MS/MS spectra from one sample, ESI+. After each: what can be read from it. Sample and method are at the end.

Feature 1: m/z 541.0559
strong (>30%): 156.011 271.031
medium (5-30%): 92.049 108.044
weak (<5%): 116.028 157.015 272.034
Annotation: Possibly a dimer of the ion at 271.031. Retention 2.5 min.

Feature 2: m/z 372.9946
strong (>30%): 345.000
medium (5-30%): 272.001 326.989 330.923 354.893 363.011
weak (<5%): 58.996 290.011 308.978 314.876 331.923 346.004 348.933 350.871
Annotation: Neutral losses: CO to 345.000, CH2O2 to 326.989. Tentative formulas, best first: C16H9N2O5S2+, score 0.22. Retention 2.5 min.

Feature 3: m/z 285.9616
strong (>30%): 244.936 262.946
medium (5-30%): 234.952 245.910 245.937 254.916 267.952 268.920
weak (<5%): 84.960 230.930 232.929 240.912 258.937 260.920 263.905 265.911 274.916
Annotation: Likely inorganic or metal-containing ion. Retention 2.5 min.

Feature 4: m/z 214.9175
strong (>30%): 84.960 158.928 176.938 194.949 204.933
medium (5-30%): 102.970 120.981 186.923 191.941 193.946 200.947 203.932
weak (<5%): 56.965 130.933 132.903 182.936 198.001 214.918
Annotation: Likely inorganic or metal-containing ion. Retention 2.5 min.

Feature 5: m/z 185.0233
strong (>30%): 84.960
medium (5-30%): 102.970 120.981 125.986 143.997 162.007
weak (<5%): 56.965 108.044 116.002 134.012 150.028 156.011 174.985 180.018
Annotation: Probably not a sample metabolite as such: calcium adduct ion, CaC5H9N2O3+. Retention 2.5 min.

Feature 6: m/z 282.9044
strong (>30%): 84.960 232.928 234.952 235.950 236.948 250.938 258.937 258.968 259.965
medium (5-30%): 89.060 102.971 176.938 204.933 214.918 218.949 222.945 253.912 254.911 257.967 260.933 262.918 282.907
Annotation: Likely inorganic or metal-containing ion. Retention 2.5 min.

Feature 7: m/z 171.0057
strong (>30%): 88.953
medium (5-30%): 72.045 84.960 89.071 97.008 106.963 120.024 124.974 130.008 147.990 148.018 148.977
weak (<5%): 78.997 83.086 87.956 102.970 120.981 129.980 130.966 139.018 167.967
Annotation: Not annotated. Retention 2.5 min.

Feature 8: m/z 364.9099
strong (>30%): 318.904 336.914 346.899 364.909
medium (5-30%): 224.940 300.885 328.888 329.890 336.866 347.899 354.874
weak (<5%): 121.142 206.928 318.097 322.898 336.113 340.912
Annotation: Likely inorganic or metal-containing ion. Retention 2.5 min.

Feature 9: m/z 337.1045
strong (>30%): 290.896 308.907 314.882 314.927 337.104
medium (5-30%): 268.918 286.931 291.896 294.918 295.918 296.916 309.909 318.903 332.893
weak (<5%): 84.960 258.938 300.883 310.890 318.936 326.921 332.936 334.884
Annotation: Composition C18H18NaO5+; not identified further. Another ion of the same compound would help confirm this. Some main peaks are unassigned, so the spectrum may be mixed. Retention 2.5 min.

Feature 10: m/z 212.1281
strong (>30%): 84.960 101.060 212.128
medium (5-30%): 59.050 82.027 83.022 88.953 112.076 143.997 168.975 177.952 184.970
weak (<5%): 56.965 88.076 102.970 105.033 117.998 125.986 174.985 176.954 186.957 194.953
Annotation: Ion C11H18NO3+, likely [M+H]+ of C11H17NO3; structure open. Retention 2.5 min.

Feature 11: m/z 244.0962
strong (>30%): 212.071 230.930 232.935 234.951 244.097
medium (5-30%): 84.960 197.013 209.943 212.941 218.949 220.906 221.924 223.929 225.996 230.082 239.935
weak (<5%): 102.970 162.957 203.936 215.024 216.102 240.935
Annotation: Tentative composition C14H14NO3+. Some main peaks are unassigned, so the spectrum may be mixed. Retention 2.5 min.

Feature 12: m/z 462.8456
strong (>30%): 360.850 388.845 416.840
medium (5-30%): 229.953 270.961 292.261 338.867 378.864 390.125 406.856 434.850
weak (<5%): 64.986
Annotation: Likely inorganic or metal-containing ion. Retention 2.5 min.

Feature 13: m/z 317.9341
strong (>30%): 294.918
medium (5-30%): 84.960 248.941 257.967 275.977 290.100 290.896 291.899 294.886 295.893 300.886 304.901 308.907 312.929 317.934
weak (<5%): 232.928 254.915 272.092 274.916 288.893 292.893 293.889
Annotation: Likely inorganic or metal-containing ion. Retention 2.6 min.

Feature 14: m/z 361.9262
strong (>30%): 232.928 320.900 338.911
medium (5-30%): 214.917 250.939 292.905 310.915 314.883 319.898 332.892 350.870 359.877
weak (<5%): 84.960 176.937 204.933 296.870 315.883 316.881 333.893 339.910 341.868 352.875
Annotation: Likely inorganic or metal-containing ion. Retention 2.6 min.

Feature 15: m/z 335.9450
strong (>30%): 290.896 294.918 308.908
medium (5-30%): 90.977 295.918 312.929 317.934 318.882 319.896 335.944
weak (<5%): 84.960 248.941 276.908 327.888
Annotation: Likely inorganic or metal-containing ion. Retention 2.6 min.

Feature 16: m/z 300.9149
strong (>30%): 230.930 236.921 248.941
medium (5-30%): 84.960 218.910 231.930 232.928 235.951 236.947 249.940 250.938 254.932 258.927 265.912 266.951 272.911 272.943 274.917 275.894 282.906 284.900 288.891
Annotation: Likely inorganic or metal-containing ion. Retention 2.6 min.

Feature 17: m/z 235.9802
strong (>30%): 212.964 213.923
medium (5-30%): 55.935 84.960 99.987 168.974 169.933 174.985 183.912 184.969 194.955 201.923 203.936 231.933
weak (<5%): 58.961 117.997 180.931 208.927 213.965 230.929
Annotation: Likely inorganic or metal-containing ion. Retention 2.6 min.

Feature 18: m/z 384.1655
strong (>30%): 314.882 352.139 [C17H22NO7+ loss of CH4O]
medium (5-30%): 86.060 [C4H8NO+] 98.060 [C5H8NO+] 147.044 [C9H7O2+] 175.039 [C10H7O3+] 203.033 [C11H7O4+ loss of C7H19NO4] 205.050 [C11H9O4+ loss of C7H17NO4] 260.092 278.102 [C14H16NO5+ loss of C4H10O3] 296.871 306.097 [C15H16NO6+ loss of C3H10O2] 332.893 334.128 [C17H20NO6+ loss of CH6O2] 353.144 384.165 [C18H26NO8+ (precursor)]
weak (<5%): 124.076 [C7H10NO+] 165.055 [C9H9O3+] 202.051 232.096 [C13H14NO3+ loss of C5H12O5] 250.107 [C13H16NO4+ loss of C5H10O4] 315.883
Annotation: Ion C18H26NO8+, likely [M+H]+ of C18H25NO8; structure open. Retention 2.6 min.

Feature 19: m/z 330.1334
strong (>30%): 240.102 [C15H14NO2+ loss of C3H6O3] 286.143 [C17H20NO3+ loss of CO2]
medium (5-30%): 212.107 [C14H14NO+ loss of C4H6O4] 241.105 287.146 293.891 302.896 306.893 330.134 [C18H20NO5+ (precursor)]
weak (<5%): 84.960 90.977 198.092 265.911 284.091 288.926 318.878 327.881
Annotation: Composition C18H20NO5+; not identified further. This scan alone may not settle the call. Retention 2.6 min.

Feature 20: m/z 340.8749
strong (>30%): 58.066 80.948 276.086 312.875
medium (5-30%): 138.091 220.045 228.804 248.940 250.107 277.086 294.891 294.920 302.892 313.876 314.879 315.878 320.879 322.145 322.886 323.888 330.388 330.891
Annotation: Likely inorganic or metal-containing ion. This scan alone may not settle the call. Retention 2.6 min.

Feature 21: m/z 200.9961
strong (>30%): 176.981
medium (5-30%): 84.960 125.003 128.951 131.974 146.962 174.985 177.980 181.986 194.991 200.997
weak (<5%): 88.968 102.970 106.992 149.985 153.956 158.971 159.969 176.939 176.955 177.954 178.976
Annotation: Likely inorganic or metal-containing ion. Retention 2.6 min.

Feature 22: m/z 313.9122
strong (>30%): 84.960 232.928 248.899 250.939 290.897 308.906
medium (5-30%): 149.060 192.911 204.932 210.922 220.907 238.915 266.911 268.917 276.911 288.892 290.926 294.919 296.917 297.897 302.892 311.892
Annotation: Likely inorganic or metal-containing ion. Retention 2.6 min.

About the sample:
Acquired on: Q Exactive
Study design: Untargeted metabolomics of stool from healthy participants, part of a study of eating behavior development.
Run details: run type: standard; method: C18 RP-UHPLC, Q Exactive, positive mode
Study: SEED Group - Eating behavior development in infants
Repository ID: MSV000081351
